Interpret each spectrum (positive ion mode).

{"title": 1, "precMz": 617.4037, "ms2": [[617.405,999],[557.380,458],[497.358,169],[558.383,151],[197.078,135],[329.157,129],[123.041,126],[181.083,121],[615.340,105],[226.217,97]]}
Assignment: Neutral losses: C2H4O2 to 557.380. It comes off at 6.0 min.

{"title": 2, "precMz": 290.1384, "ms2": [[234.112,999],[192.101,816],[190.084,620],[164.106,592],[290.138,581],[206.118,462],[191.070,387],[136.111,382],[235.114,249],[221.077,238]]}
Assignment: Tentative composition C16H20NO4+. Confidence 0.80. It comes off at 2.8 min.
Peak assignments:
  136.111 = C9H14N+ loss of C7H6O4
  164.106 = C10H14NO+ loss of C6H6O3
  190.084 = C11H12NO2+ loss of C5H8O2
  191.070 = C11H11O3+ loss of C5H9NO
  192.101 = C11H14NO2+ loss of C5H6O2
  221.077 = C12H13O4+ loss of C4H7N
  234.112 = C13H16NO3+ loss of C3H4O
  290.138 = C16H20NO4+ precursor

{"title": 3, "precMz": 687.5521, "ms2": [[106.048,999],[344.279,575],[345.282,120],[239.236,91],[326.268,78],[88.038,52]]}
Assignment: [2M+H]+ of C19H37NO4; a weak lead is Ser-C16:0, CCCCCCCCCCCCCCCC(=O)NC(CO)C(=O)O or something close to it. Another ion of the same compound would help confirm this. Confidence 0.56. It comes off at 5.5 min.
Peak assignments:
  88.038 = C3H6NO2+
  106.048 = C3H8NO3+
  239.236 = C16H31O+

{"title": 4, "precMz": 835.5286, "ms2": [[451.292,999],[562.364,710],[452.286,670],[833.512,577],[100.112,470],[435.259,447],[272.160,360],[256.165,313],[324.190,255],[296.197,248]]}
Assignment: Low-mass fragments fit 100.112 C6H14N+. It comes off at 4.2 min.

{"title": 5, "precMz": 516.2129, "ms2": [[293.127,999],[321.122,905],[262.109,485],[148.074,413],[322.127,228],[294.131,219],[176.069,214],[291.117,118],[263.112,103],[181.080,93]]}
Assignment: Tentative composition C29H30N3O6+. Confidence 0.56. It comes off at 4.0 min.
Peak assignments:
  148.074 = C9H10NO+
  176.069 = C10H10NO2+
  181.080 = C5H13N2O5+
  291.117 = C23H15+

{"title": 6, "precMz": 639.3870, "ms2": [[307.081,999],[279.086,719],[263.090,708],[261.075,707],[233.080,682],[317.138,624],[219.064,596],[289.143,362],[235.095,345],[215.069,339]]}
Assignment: Tentative composition C36H56NaO8+. Confidence 0.82. It comes off at 6.8 min.
Peak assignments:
  215.069 = C13H11O3+
  219.064 = C12H11O4+
  233.080 = C13H13O4+
  235.095 = C13H15O4+
  261.075 = C14H13O5+
  263.090 = C14H15O5+
  279.086 = C14H15O6+
  289.143 = C17H21O4+
  307.081 = C15H15O7+
  317.138 = C18H21O5+

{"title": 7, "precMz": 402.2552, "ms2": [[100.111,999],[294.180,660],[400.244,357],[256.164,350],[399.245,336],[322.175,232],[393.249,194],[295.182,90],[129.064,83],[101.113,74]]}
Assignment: Low-mass fragments fit 100.111 C6H14N+. It comes off at 4.4 min.

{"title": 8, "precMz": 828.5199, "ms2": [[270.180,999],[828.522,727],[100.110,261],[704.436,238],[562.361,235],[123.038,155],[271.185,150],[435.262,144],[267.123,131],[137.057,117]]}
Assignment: Low-mass fragments fit 100.110 C6H14N+. It comes off at 4.9 min.

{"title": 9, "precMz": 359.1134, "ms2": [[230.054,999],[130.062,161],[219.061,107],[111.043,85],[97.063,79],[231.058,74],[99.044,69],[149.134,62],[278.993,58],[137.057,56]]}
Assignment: Likely oxoglyantrypine, O=C1NC(=O)C(Cc2c[nH]c3ccccc23)n2c1nc1ccccc1c2=O (C20H14N4O3, [M+H]+). Class: Diazanaphthalenes. Confidence 0.85. It comes off at 3.7 min.
Possible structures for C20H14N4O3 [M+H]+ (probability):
  oxoglyantrypine, O=C1NC(=O)C(Cc2c[nH]c3ccccc23)n2c1nc1ccccc1c2=O, p=0.85
  something else, p=0.15
Peak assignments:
  99.044 = C5H7O2+
  111.043 = C6H7O2+
  230.054 = C11H8N3O3+ from *C1C(=O)NC(=O)c2nc3ccccc3c(=O)n21

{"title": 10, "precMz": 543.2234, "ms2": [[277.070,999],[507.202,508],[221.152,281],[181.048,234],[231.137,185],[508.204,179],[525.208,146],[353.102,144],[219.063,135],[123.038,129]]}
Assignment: Neutral losses: H2O to 525.208, 2 H2O to 507.202. Candidate ion formulas, none certain: C33H32N2NaO4+ 0.49. It comes off at 4.2 min.

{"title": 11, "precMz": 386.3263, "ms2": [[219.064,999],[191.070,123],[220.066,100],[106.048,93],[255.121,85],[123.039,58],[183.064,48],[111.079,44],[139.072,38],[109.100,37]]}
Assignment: Ion formula C22H44NO4+; adduct and structure open. This scan alone may not settle the call. Some main peaks are unassigned, so the spectrum may be mixed. It comes off at 6.1 min.

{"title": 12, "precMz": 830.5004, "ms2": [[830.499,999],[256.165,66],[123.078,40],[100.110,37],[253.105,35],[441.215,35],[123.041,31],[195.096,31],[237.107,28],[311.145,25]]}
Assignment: Tentative composition C46H72NO12+. Another ion of the same compound would help confirm this. Confidence 0.66. It comes off at 4.3 min.
Peak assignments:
  100.110 = C6H14N+
  253.105 = C13H17O5+
  311.145 = C16H23O6+
  441.215 = C33H29O+
  830.499 = C46H72NO12+ precursor

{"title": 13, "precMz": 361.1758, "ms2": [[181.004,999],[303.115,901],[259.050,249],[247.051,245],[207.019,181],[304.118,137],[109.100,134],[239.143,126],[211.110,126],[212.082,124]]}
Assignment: Low-mass fragments fit 109.100 C8H13+. It comes off at 5.4 min.

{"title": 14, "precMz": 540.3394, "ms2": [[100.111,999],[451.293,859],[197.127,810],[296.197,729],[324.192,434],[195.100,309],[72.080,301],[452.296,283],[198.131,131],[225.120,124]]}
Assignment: Low-mass fragments fit 100.111 C6H14N+, 72.080 C4H10N+. It comes off at 3.6 min.

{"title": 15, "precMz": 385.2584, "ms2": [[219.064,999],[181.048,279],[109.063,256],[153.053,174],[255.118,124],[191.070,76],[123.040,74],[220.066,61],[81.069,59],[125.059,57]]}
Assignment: Ion formula C21H37O6+; adduct and structure open. This scan alone may not settle the call. Some main peaks are unassigned, so the spectrum may be mixed. It comes off at 6.0 min.

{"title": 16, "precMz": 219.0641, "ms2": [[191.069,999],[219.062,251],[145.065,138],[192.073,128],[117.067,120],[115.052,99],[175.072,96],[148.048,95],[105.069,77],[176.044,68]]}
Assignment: Ion formula C12H11O4+; adduct and structure open. This scan alone may not settle the call. Confidence 0.93. It comes off at 3.4 min.
Peak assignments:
  105.069 = C8H9+ loss of C4H2O4
  191.069 = C11H11O3+ loss of CO
  219.062 = C12H11O4+ precursor

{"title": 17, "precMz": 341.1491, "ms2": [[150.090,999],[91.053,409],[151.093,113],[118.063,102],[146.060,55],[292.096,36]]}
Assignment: Ion C19H21N2O4+, likely [M+H]+ of C19H20N2O4; structure open. Confidence 0.89. It comes off at 3.7 min.
Peak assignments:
  91.053 = C7H7+
  118.063 = C8H8N+
  146.060 = C9H8NO+ loss of C10H13NO3
  150.090 = C9H12NO+ loss of C10H9NO3

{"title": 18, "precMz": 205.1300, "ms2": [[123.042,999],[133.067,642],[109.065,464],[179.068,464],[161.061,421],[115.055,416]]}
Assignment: Tentative composition C10H18N2NaO+. Another ion of the same compound would help confirm this. Some main peaks are unassigned, so the spectrum may be mixed. It comes off at 3.3 min.

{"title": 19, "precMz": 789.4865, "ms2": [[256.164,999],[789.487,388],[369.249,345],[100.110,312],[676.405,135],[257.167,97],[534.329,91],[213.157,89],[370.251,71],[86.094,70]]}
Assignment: Low-mass fragments fit 100.110 C6H14N+, 86.094 C5H12N+. It comes off at 4.3 min.

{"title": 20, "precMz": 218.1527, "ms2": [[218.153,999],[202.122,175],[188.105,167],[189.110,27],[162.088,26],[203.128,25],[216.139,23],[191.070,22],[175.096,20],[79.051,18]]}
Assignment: Ion C14H20NO+, likely [M+H]+ of C14H19NO; structure open. Confidence 0.85. It comes off at 3.0 min.
Peak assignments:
  188.105 = C12H14NO+ loss of C2H6
  202.122 = C13H16NO+ loss of CH4
  218.153 = C14H20NO+ precursor

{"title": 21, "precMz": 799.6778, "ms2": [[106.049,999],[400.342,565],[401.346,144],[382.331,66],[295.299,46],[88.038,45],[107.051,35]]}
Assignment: Ion C46H91N2O8+, likely [2M+H]+ of C23H45NO4; structure open. Another ion of the same compound would help confirm this. Confidence 0.76. It comes off at 6.3 min.
Peak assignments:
  88.038 = C3H6NO2+
  106.049 = C3H8NO3+
  295.299 = C20H39O+

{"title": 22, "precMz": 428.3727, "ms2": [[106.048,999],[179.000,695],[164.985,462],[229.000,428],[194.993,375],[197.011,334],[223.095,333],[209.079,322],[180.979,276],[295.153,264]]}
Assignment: Tentative composition C25H50NO4+. Some main peaks are unassigned, so the spectrum may be mixed. It comes off at 6.8 min.

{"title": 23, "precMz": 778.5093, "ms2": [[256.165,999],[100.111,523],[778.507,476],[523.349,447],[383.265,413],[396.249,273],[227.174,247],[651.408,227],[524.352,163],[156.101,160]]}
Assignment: Low-mass fragments fit 156.101 C8H14NO2+, 100.111 C6H14N+. It comes off at 4.7 min.

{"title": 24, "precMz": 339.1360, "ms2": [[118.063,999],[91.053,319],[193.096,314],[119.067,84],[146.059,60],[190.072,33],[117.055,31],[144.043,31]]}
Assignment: Ion C19H19N2O4+, likely [M+H]+ of C19H18N2O4; structure open. Confidence 0.86. It comes off at 3.7 min.
Possible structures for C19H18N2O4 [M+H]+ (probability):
  CON1C(=O)C(=Cc2ccccc2)NC(=O)C1(O)Cc1ccccc1 (in silico), p=0.12
  something else, p=0.88
Peak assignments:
  91.053 = C7H7+
  118.063 = C8H8N+
  146.059 = C9H8NO+ loss of C10H11NO3
  193.096 = C10H13N2O2+ loss of C9H6O2

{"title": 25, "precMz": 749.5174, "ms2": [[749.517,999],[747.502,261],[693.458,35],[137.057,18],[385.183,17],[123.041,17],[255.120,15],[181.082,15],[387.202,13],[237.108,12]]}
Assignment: Candidate ion formulas, none certain: C41H74NaO10+ 0.11. It comes off at 7.6 min.

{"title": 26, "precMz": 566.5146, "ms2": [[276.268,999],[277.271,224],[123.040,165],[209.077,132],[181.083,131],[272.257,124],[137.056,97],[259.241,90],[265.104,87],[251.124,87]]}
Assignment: Tentative composition C35H68NO4+. Confidence 0.55. It comes off at 7.8 min.
Peak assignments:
  181.083 = C10H13O3+
  259.241 = C19H31+
  272.257 = C16H34NO2+
  276.268 = C19H34N+

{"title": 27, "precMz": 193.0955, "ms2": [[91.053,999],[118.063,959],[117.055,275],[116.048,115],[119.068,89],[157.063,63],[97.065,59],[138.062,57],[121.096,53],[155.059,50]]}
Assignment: Neutral losses: C2H5NO2 to 118.063. Candidate ion formulas, none certain: C10H13N2O2+ 0.64. Top candidate: [M+H]+ of C10H12N2O2. If C10H13N2O2+: fragment formulas: 118.063 C8H8N+, 116.048 C8H6N+, 91.053 C7H7+. It comes off at 3.7 min.

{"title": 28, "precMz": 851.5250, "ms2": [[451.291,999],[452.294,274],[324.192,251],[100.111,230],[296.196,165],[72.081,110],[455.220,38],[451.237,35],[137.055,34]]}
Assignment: Low-mass fragments fit 100.111 C6H14N+, 72.081 C4H10N+. It comes off at 3.8 min.

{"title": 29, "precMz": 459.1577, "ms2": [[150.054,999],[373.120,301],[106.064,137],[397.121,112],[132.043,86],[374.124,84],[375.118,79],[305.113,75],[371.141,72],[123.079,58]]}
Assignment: Low-mass fragments fit 106.064 C7H8N+. Candidate ion formulas, none certain: C23H27N2O6S+ 0.15. It comes off at 5.4 min.

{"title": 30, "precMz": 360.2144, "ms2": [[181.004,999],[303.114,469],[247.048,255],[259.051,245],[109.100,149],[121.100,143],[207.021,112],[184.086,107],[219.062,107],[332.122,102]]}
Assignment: Low-mass fragments fit 121.100 C9H13+, 109.100 C8H13+. It comes off at 5.4 min.

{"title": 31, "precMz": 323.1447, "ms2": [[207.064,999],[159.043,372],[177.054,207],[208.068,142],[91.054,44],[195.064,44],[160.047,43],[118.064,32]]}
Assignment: Tentative composition C17H23O6+. Confidence 0.70. It comes off at 4.0 min.
Possible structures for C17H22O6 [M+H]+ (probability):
  Mycophendic acid, COc1c(C)c2c(c(O)c1CCC(C)CCC(=O)O)C(=O)OC2, p=0.06
  COc1c(C)c2c(c(O)c1CCCCCCC(=O)O)C(=O)OC2, p=0.04
  COc1c(C)c2c(c(O)c1CC=C(C)CCC(O)O)C(=O)OC2, p=0.03
  something else, p=0.87
Peak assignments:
  91.054 = C7H7+
  159.043 = C10H7O2+ loss of C7H16O4
  177.054 = C10H9O3+ loss of C7H14O3
  195.064 = C10H11O4+ loss of C7H12O2
  207.064 = C11H11O4+ loss of C6H12O2

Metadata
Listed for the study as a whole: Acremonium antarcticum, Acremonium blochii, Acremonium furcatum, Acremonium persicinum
MS platform: impact HD
Preparation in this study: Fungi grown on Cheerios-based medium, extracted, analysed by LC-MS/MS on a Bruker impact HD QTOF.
Medium: Cheerios-based medium
Method: LC-MS/MS, Bruker impact HD
Dataset: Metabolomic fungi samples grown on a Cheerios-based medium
